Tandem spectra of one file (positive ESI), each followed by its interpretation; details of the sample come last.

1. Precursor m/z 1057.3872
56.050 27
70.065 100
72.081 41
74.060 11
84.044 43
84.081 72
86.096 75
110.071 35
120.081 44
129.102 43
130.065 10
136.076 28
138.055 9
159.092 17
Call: By mass alone: 159.092 C10H11N2+, 136.076 C8H10NO+, 130.065 C9H8N+, 129.102 C6H13N2O+, 120.081 C8H10N+, 110.071 C5H8N3+, 86.096 C5H12N+, 84.081 C5H10N+, 84.044 C4H6NO+, 74.060 C3H8NO+, 72.081 C4H10N+, 70.065 C4H8N+, 56.050 C3H6N+. No confident formula. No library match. Observed at 5.4 min.

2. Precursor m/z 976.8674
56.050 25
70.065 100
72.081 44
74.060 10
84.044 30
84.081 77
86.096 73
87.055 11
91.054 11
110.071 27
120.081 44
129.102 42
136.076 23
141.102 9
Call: By mass alone: 141.102 C7H13N2O+, 136.076 C8H10NO+, 129.102 C6H13N2O+, 120.081 C8H10N+, 110.071 C5H8N3+, 91.054 C7H7+, 87.055 C3H7N2O+, 86.096 C5H12N+, 84.081 C5H10N+, 84.044 C4H6NO+, 74.060 C3H8NO+, 72.081 C4H10N+, 70.065 C4H8N+, 56.050 C3H6N+. No confident formula. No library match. Observed at 5.5 min.

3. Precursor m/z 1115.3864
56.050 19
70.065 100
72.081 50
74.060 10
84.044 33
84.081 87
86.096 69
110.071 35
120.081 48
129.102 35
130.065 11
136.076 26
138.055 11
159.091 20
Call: By mass alone: 138.055 C7H8NO2+, 136.076 C8H10NO+, 130.065 C9H8N+, 129.102 C6H13N2O+, 120.081 C8H10N+, 110.071 C5H8N3+, 86.096 C5H12N+, 84.081 C5H10N+, 84.044 C4H6NO+, 74.060 C3H8NO+, 72.081 C4H10N+, 70.065 C4H8N+, 56.050 C3H6N+. No confident formula. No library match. Observed at 5.3 min.

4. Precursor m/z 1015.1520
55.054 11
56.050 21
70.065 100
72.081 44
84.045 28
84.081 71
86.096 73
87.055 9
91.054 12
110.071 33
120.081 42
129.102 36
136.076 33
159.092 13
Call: By mass alone: 159.092 C10H11N2+, 136.076 C8H10NO+, 129.102 C6H13N2O+, 120.081 C8H10N+, 110.071 C5H8N3+, 91.054 C7H7+, 87.055 C3H7N2O+, 86.096 C5H12N+, 84.081 C5H10N+, 84.045 C4H6NO+, 72.081 C4H10N+, 70.065 C4H8N+, 56.050 C3H6N+, 55.054 C4H7+. No confident formula. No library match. Observed at 5.3 min.

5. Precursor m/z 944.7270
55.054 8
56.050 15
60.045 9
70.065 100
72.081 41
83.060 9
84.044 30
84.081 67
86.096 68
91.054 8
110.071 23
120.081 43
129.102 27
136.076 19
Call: By mass alone: 136.076 C8H10NO+, 129.102 C6H13N2O+, 120.081 C8H10N+, 110.071 C5H8N3+, 91.054 C7H7+, 86.096 C5H12N+, 84.081 C5H10N+, 84.044 C4H6NO+, 83.060 C4H7N2+, 72.081 C4H10N+, 70.065 C4H8N+, 60.045 C2H6NO+, 56.050 C3H6N+, 55.054 C4H7+. No confident formula. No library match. Observed at 5.2 min.

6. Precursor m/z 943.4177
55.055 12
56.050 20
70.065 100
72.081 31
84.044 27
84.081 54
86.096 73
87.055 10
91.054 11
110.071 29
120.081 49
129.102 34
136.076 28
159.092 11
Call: By mass alone: 159.092 C10H11N2+, 136.076 C8H10NO+, 129.102 C6H13N2O+, 120.081 C8H10N+, 110.071 C5H8N3+, 91.054 C7H7+, 87.055 C3H7N2O+, 86.096 C5H12N+, 84.081 C5H10N+, 84.044 C4H6NO+, 72.081 C4H10N+, 70.065 C4H8N+, 56.050 C3H6N+, 55.055 C4H7+. No confident formula. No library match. Observed at 5.5 min.

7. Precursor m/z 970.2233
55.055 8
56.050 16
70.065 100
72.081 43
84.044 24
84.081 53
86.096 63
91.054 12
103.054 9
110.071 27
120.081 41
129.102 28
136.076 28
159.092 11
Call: By mass alone: 159.092 C10H11N2+, 136.076 C8H10NO+, 129.102 C6H13N2O+, 120.081 C8H10N+, 110.071 C5H8N3+, 103.054 C8H7+, 91.054 C7H7+, 86.096 C5H12N+, 84.081 C5H10N+, 84.044 C4H6NO+, 72.081 C4H10N+, 70.065 C4H8N+, 56.050 C3H6N+, 55.055 C4H7+. No confident formula. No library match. Observed at 5.3 min.

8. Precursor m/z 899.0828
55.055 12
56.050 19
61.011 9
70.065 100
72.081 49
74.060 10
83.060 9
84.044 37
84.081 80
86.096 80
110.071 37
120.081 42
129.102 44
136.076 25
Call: By mass alone: 136.076 C8H10NO+, 129.102 C6H13N2O+, 120.081 C8H10N+, 110.071 C5H8N3+, 86.096 C5H12N+, 84.081 C5H10N+, 84.044 C4H6NO+, 83.060 C4H7N2+, 74.060 C3H8NO+, 72.081 C4H10N+, 70.065 C4H8N+, 56.050 C3H6N+, 55.055 C4H7+. No confident formula. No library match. Observed at 5.2 min.

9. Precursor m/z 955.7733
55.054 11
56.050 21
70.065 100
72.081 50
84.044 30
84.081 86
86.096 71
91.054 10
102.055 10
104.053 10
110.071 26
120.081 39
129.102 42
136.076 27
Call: By mass alone: 136.076 C8H10NO+, 129.102 C6H13N2O+, 120.081 C8H10N+, 110.071 C5H8N3+, 102.055 C4H8NO2+, 91.054 C7H7+, 86.096 C5H12N+, 84.081 C5H10N+, 84.044 C4H6NO+, 72.081 C4H10N+, 70.065 C4H8N+, 56.050 C3H6N+, 55.054 C4H7+. No confident formula. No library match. Observed at 5.3 min.

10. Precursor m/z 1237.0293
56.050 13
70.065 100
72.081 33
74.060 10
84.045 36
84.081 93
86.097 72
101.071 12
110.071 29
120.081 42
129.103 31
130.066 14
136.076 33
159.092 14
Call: By mass alone: 159.092 C10H11N2+, 136.076 C8H10NO+, 130.066 C9H8N+, 129.103 C6H13N2O+, 120.081 C8H10N+, 110.071 C5H8N3+, 101.071 C4H9N2O+, 86.097 C5H12N+, 84.081 C5H10N+, 84.045 C4H6NO+, 74.060 C3H8NO+, 72.081 C4H10N+, 70.065 C4H8N+, 56.050 C3H6N+. No confident formula. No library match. Observed at 5.3 min.

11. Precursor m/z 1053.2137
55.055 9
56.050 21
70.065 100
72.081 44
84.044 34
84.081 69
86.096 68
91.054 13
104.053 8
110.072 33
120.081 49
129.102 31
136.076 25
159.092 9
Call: By mass alone: 159.092 C10H11N2+, 136.076 C8H10NO+, 129.102 C6H13N2O+, 120.081 C8H10N+, 110.072 C5H8N3+, 91.054 C7H7+, 86.096 C5H12N+, 84.081 C5H10N+, 84.044 C4H6NO+, 72.081 C4H10N+, 70.065 C4H8N+, 56.050 C3H6N+, 55.055 C4H7+. No confident formula. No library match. Observed at 5.3 min.

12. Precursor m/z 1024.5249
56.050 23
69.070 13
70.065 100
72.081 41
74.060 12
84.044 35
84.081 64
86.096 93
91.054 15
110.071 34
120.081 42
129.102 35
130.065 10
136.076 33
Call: Ion formula probably C48H80NO22+. What was isolated is the M+2 isotope of that ion. Observed at 5.4 min.

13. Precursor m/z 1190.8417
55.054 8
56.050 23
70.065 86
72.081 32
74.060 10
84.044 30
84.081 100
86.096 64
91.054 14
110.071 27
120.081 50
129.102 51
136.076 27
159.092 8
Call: By mass alone: 159.092 C10H11N2+, 136.076 C8H10NO+, 129.102 C6H13N2O+, 120.081 C8H10N+, 110.071 C5H8N3+, 91.054 C7H7+, 86.096 C5H12N+, 84.081 C5H10N+, 84.044 C4H6NO+, 74.060 C3H8NO+, 72.081 C4H10N+, 70.065 C4H8N+, 56.050 C3H6N+, 55.054 C4H7+. No confident formula. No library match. Observed at 5.3 min.

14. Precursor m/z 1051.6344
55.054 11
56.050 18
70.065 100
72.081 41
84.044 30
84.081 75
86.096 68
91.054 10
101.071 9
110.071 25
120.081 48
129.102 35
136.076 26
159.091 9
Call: By mass alone: 159.091 C10H11N2+, 136.076 C8H10NO+, 129.102 C6H13N2O+, 120.081 C8H10N+, 110.071 C5H8N3+, 101.071 C4H9N2O+, 91.054 C7H7+, 86.096 C5H12N+, 84.081 C5H10N+, 84.044 C4H6NO+, 72.081 C4H10N+, 70.065 C4H8N+, 56.050 C3H6N+, 55.054 C4H7+. No confident formula. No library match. Observed at 5.4 min.

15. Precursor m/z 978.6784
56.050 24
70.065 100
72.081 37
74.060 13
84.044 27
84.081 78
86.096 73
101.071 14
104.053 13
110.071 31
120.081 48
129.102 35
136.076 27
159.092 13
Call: By mass alone: 159.092 C10H11N2+, 136.076 C8H10NO+, 129.102 C6H13N2O+, 120.081 C8H10N+, 110.071 C5H8N3+, 101.071 C4H9N2O+, 86.096 C5H12N+, 84.081 C5H10N+, 84.044 C4H6NO+, 74.060 C3H8NO+, 72.081 C4H10N+, 70.065 C4H8N+, 56.050 C3H6N+. No confident formula. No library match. Observed at 5.5 min.

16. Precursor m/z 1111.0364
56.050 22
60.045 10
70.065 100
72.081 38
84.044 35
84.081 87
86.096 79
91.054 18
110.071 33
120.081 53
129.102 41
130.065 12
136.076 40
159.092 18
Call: By mass alone: 159.092 C10H11N2+, 136.076 C8H10NO+, 130.065 C9H8N+, 129.102 C6H13N2O+, 120.081 C8H10N+, 110.071 C5H8N3+, 91.054 C7H7+, 86.096 C5H12N+, 84.081 C5H10N+, 84.044 C4H6NO+, 72.081 C4H10N+, 70.065 C4H8N+, 60.045 C2H6NO+, 56.050 C3H6N+. No confident formula. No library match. Observed at 5.3 min.

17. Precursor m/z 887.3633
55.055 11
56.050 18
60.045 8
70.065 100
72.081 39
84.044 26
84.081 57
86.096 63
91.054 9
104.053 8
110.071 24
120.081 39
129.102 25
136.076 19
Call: By mass alone: 136.076 C8H10NO+, 129.102 C6H13N2O+, 120.081 C8H10N+, 110.071 C5H8N3+, 91.054 C7H7+, 86.096 C5H12N+, 84.081 C5H10N+, 84.044 C4H6NO+, 72.081 C4H10N+, 70.065 C4H8N+, 60.045 C2H6NO+, 56.050 C3H6N+, 55.055 C4H7+. No confident formula. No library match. Observed at 5.5 min.

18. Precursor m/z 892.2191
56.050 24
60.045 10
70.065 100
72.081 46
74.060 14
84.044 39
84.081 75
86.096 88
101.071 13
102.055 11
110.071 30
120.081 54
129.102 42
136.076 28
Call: By mass alone: 136.076 C8H10NO+, 129.102 C6H13N2O+, 120.081 C8H10N+, 110.071 C5H8N3+, 102.055 C4H8NO2+, 101.071 C4H9N2O+, 86.096 C5H12N+, 84.081 C5H10N+, 84.044 C4H6NO+, 74.060 C3H8NO+, 72.081 C4H10N+, 70.065 C4H8N+, 60.045 C2H6NO+, 56.050 C3H6N+. No confident formula. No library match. Observed at 5.3 min.

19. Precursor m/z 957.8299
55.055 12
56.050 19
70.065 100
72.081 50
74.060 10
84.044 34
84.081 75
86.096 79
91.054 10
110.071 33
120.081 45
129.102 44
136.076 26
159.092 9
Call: By mass alone: 159.092 C10H11N2+, 136.076 C8H10NO+, 129.102 C6H13N2O+, 120.081 C8H10N+, 110.071 C5H8N3+, 91.054 C7H7+, 86.096 C5H12N+, 84.081 C5H10N+, 84.044 C4H6NO+, 74.060 C3H8NO+, 72.081 C4H10N+, 70.065 C4H8N+, 56.050 C3H6N+, 55.055 C4H7+. No confident formula. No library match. Observed at 5.3 min.

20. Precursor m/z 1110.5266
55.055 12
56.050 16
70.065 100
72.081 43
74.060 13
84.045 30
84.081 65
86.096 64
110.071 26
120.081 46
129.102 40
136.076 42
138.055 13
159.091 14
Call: By mass alone: 159.091 C10H11N2+, 138.055 C7H8NO2+, 136.076 C8H10NO+, 129.102 C6H13N2O+, 120.081 C8H10N+, 110.071 C5H8N3+, 86.096 C5H12N+, 84.081 C5H10N+, 84.045 C4H6NO+, 74.060 C3H8NO+, 72.081 C4H10N+, 70.065 C4H8N+, 56.050 C3H6N+, 55.055 C4H7+. No confident formula. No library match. Observed at 5.4 min.

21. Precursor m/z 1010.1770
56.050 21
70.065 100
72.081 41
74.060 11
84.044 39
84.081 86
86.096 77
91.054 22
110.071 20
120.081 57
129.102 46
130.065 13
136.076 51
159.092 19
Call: By mass alone: 159.092 C10H11N2+, 136.076 C8H10NO+, 130.065 C9H8N+, 129.102 C6H13N2O+, 120.081 C8H10N+, 110.071 C5H8N3+, 91.054 C7H7+, 86.096 C5H12N+, 84.081 C5H10N+, 84.044 C4H6NO+, 74.060 C3H8NO+, 72.081 C4H10N+, 70.065 C4H8N+, 56.050 C3H6N+. No confident formula. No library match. Observed at 5.4 min.

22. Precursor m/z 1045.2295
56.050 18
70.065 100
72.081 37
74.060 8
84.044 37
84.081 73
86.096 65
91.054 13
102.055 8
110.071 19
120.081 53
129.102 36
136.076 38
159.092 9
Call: By mass alone: 159.092 C10H11N2+, 136.076 C8H10NO+, 129.102 C6H13N2O+, 120.081 C8H10N+, 110.071 C5H8N3+, 102.055 C4H8NO2+, 91.054 C7H7+, 86.096 C5H12N+, 84.081 C5H10N+, 84.044 C4H6NO+, 74.060 C3H8NO+, 72.081 C4H10N+, 70.065 C4H8N+, 56.050 C3H6N+. No confident formula. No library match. Observed at 5.4 min.

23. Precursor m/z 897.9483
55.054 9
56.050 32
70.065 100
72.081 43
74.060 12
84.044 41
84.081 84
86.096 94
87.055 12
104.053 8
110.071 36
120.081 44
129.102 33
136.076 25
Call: By mass alone: 136.076 C8H10NO+, 129.102 C6H13N2O+, 120.081 C8H10N+, 110.071 C5H8N3+, 87.055 C3H7N2O+, 86.096 C5H12N+, 84.081 C5H10N+, 84.044 C4H6NO+, 74.060 C3H8NO+, 72.081 C4H10N+, 70.065 C4H8N+, 56.050 C3H6N+, 55.054 C4H7+. No confident formula. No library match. Observed at 5.3 min.

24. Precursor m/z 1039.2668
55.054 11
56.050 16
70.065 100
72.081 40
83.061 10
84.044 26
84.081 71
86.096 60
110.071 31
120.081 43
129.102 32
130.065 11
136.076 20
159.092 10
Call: By mass alone: 159.092 C10H11N2+, 136.076 C8H10NO+, 130.065 C9H8N+, 129.102 C6H13N2O+, 120.081 C8H10N+, 110.071 C5H8N3+, 86.096 C5H12N+, 84.081 C5H10N+, 84.044 C4H6NO+, 83.061 C4H7N2+, 72.081 C4H10N+, 70.065 C4H8N+, 56.050 C3H6N+, 55.054 C4H7+. No confident formula. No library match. Observed at 5.5 min.

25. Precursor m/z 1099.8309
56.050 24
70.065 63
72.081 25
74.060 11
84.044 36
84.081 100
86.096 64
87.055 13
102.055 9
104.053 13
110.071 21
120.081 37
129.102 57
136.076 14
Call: By mass alone: 136.076 C8H10NO+, 129.102 C6H13N2O+, 120.081 C8H10N+, 110.071 C5H8N3+, 102.055 C4H8NO2+, 87.055 C3H7N2O+, 86.096 C5H12N+, 84.081 C5H10N+, 84.044 C4H6NO+, 74.060 C3H8NO+, 72.081 C4H10N+, 70.065 C4H8N+, 56.050 C3H6N+. No confident formula. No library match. Observed at 5.5 min.

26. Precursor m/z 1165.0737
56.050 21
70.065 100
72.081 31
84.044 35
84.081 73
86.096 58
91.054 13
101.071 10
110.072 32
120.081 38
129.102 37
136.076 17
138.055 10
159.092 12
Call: By mass alone: 159.092 C10H11N2+, 138.055 C7H8NO2+, 136.076 C8H10NO+, 129.102 C6H13N2O+, 120.081 C8H10N+, 101.071 C4H9N2O+, 91.054 C7H7+, 86.096 C5H12N+, 84.081 C5H10N+, 84.044 C4H6NO+, 72.081 C4H10N+, 70.065 C4H8N+, 56.050 C3H6N+. No confident formula. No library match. Observed at 5.3 min.

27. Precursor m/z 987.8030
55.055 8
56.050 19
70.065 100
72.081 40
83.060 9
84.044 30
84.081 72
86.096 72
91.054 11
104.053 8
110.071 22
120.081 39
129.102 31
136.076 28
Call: By mass alone: 136.076 C8H10NO+, 129.102 C6H13N2O+, 120.081 C8H10N+, 110.071 C5H8N3+, 91.054 C7H7+, 86.096 C5H12N+, 84.081 C5H10N+, 84.044 C4H6NO+, 83.060 C4H7N2+, 72.081 C4H10N+, 70.065 C4H8N+, 56.050 C3H6N+, 55.055 C4H7+. No confident formula. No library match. Observed at 5.3 min.

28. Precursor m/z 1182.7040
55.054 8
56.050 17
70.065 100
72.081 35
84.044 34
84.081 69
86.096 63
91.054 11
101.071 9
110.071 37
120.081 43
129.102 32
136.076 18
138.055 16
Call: By mass alone: 138.055 C7H8NO2+, 136.076 C8H10NO+, 129.102 C6H13N2O+, 120.081 C8H10N+, 110.071 C5H8N3+, 101.071 C4H9N2O+, 91.054 C7H7+, 86.096 C5H12N+, 84.081 C5H10N+, 84.044 C4H6NO+, 72.081 C4H10N+, 70.065 C4H8N+, 56.050 C3H6N+, 55.054 C4H7+. No confident formula. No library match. Observed at 5.3 min.

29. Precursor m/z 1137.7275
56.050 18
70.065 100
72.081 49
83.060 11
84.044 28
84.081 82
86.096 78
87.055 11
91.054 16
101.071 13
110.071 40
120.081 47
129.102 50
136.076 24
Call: By mass alone: 136.076 C8H10NO+, 129.102 C6H13N2O+, 120.081 C8H10N+, 110.071 C5H8N3+, 101.071 C4H9N2O+, 91.054 C7H7+, 87.055 C3H7N2O+, 86.096 C5H12N+, 84.081 C5H10N+, 84.044 C4H6NO+, 83.060 C4H7N2+, 72.081 C4H10N+, 70.065 C4H8N+, 56.050 C3H6N+. No confident formula. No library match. Observed at 5.3 min.

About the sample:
Organism or sample type: Mus musculus
Acquired on: Q Exactive
Sample: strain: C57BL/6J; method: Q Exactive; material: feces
Study: Hyperglycemic Gut Antibiotic Resilience
Tags: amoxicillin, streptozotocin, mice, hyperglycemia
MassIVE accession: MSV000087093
